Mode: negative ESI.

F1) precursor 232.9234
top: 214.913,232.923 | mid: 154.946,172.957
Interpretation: Reads as inorganic or metal-containing ion. Observed at 146 s. Energy setting: 30.

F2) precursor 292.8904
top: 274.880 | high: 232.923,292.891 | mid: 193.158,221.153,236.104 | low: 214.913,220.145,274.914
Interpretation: Reads as inorganic or metal-containing ion. Observed at 147 s. Energy setting: 30.

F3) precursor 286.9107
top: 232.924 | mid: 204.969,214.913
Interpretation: Formula candidates: C10H5BrClO3-, score 0.14. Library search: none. Observed at 148 s. Energy setting: 30.

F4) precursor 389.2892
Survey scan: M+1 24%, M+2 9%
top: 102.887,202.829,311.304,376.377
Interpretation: Best ion formula, uncertain: C21H41O6-. A better scan would help confirm this. Much of the strong signal is not assigned to this ion. Observed at 151 s. Energy setting: 30.

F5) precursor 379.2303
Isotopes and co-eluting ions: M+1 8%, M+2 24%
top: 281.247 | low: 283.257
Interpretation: Best ion formula, uncertain: C22H33O5-. The selected precursor is its M+2 isotope peak. Observed at 151 s. Energy setting: 30.

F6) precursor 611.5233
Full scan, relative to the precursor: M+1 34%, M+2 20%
top: 281.247 [C18H33O2-]
Interpretation: Best ion formula, uncertain: C37H71O6-. Observed at 152 s. Energy setting: 30.

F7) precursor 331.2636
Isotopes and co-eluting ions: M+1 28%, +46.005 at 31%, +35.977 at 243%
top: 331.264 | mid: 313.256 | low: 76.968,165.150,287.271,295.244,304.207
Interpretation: The ion is C22H35O2-. Observed at 152 s. Energy setting: 30.

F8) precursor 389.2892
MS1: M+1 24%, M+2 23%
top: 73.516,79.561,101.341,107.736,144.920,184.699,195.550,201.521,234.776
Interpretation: Best ion formula, uncertain: C21H41O6-. A better scan would help confirm this. Much of the strong signal is not assigned to this ion. Observed at 153 s. Energy setting: 30.

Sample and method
Species: Homo sapiens
Instrument: Thermo Q Exactive Plus Orbitrap
Study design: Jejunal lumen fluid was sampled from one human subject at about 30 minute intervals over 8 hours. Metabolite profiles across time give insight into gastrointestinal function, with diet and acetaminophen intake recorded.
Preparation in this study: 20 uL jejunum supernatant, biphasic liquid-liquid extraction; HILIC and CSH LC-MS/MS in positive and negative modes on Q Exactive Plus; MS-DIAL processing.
Material: jejunum lumen supernatant
Method: CSH, negative mode
Time: time point 20
Sample metadata: factor: Time point 20
Title: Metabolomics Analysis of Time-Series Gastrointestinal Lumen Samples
